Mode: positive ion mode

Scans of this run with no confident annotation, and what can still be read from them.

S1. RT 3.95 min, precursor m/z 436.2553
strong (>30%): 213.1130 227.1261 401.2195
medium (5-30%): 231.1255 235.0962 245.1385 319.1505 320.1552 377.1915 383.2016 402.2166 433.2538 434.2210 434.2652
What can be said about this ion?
Best ion formula, uncertain: C21H34N5O5+. Confidence 0.58.
Annotated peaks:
- 401.2195 = C21H29N4O4+ (H2O + NH3 lost)
- 235.0962 = C13H15O4+
- 231.1255 = C14H17NO2+•
- 227.1261 = C10H17N3O3+•
- 213.1130 = C12H13N4+

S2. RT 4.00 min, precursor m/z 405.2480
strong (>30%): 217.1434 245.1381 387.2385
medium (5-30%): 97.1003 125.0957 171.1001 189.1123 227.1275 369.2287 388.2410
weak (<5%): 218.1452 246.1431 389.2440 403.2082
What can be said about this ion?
Best ion formula, uncertain: C20H37O8+.
Annotated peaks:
- 387.2385 = C20H35O7+ (H2O lost)
- 245.1381 = C12H21O5+
- 227.1275 = C12H19O4+
- 217.1434 = C11H21O4+
- 189.1123 = C9H17O4+
- 125.0957 = C8H13O+
- 97.1003 = C7H13+

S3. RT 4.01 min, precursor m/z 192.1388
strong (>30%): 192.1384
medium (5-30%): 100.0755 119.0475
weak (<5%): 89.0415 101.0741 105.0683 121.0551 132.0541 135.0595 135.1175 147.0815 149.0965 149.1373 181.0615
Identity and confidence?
Composition C12H18NO+; not identified further.

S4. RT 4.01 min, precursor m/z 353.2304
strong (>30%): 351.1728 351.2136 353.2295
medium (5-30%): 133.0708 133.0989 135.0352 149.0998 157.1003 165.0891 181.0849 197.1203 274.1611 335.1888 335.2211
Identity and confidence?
Low-mass fragments fit 157.1003 C12H13+.

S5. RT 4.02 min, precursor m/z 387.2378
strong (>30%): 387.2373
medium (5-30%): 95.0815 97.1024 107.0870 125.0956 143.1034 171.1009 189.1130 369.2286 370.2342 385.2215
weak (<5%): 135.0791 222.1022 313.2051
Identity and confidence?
Best ion formula, uncertain: C20H35O7+.

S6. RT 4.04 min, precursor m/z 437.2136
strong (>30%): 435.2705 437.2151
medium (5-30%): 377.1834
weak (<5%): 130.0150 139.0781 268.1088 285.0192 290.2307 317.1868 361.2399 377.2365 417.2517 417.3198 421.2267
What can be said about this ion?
Best ion formula, uncertain: C21H34NaO8+. Another ion of the same compound would help confirm this.

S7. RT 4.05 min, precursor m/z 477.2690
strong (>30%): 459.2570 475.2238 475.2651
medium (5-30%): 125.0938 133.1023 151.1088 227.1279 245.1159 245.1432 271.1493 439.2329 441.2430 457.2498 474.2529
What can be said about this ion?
Best ion formula, uncertain: C23H41O10+. Another ion of the same compound would help confirm this.

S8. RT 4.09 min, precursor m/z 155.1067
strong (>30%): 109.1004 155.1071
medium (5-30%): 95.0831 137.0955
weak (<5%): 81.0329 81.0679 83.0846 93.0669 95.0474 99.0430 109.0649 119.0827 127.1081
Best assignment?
Ion C9H15O2+, likely [M+H]+ of C9H14O2; structure open. A better scan would help confirm this. Confidence 0.91.
Annotated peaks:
- 155.1071 = C9H15O2+ precursor
- 137.0955 = C9H13O+ (H2O lost)
- 109.1004 = C8H13+ (CH2O2 lost)
Candidates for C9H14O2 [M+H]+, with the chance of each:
- 4-methyl-2-propan-2-yl-2,3-dihydropyran-6-one, CC1=CC(=O)OC(C(C)C)C1, p=0.34
- 2-nonen-4-olide, CCCCCC1C=CC(=O)O1, p=0.14
- 2-butan-2-yl-2,3-dihydropyran-6-one, CCC(C)C1CC=CC(=O)O1, p=0.03
- 2-butyl-3-methyl-2H-furan-5-one, CCCCC1OC(=O)C=C1C, p=0.03
- 2-(3-methylcyclohexen-1-yl)acetic acid, CC1C=C(CC(=O)O)CCC1, p=0.03
- something else, p=0.43

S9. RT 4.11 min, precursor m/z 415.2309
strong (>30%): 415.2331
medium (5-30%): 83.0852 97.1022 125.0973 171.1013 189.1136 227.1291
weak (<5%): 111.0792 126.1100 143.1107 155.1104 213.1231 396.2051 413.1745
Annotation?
Best ion formula, uncertain: C21H35O8+. Another ion of the same compound would help confirm this.

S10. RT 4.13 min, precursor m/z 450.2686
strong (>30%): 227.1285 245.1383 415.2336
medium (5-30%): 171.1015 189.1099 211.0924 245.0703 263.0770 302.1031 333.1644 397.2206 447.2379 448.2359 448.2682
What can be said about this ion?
Best ion formula, uncertain: C21H40NO9+.
Annotated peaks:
- 415.2336 = C21H35O8+ (H2O + NH3 lost)
- 397.2206 = C21H33O7+ (2 H2O + NH3 lost)
- 245.1383 = C12H21O5+
- 227.1285 = C12H19O4+
- 171.1015 = C9H15O3+

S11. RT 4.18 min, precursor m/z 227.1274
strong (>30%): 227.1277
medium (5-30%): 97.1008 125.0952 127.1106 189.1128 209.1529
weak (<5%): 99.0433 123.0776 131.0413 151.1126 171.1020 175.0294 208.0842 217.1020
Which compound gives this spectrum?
Best ion formula, uncertain: C12H19O4+. A better scan would help confirm this.

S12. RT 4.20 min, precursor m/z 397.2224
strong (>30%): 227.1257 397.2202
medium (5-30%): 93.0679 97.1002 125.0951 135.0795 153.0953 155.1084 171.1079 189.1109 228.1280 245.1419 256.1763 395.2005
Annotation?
Best ion formula, uncertain: C21H33O7+.

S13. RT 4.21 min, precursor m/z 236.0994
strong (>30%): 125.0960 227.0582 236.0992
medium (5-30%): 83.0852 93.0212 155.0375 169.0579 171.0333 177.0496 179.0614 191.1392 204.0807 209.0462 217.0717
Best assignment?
Low-mass fragments fit 83.0852 C6H11+.

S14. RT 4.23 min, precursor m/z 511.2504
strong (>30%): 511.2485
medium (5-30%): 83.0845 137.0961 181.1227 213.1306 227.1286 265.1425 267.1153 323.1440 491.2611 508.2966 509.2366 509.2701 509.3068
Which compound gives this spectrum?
Best ion formula, uncertain: C22H35N6O8+. This spectrum alone may not be enough to confirm it. Confidence 0.71.
Annotated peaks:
- 511.2485 = C22H35N6O8+ precursor
- 323.1440 = C12H23N2O8+
- 265.1425 = C15H21O4+
- 227.1286 = C13H15N4+
- 181.1227 = C11H17O2+
- 137.0961 = C9H13O+
- 83.0845 = C6H11+
Candidates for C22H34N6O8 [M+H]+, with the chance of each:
- CC(NC(=O)C1CCCN1C(=O)CNC(=O)C1CC(O)CN1C(=O)C1CCCN1C(=O)CN)C(=O)O, p=0.45
- something else, p=0.55

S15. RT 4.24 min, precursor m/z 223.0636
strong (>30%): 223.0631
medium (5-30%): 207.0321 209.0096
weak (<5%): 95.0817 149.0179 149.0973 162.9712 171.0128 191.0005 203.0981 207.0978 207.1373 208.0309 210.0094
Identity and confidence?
Likely siloxane background ion. A better scan would help confirm this. Confidence 0.93.
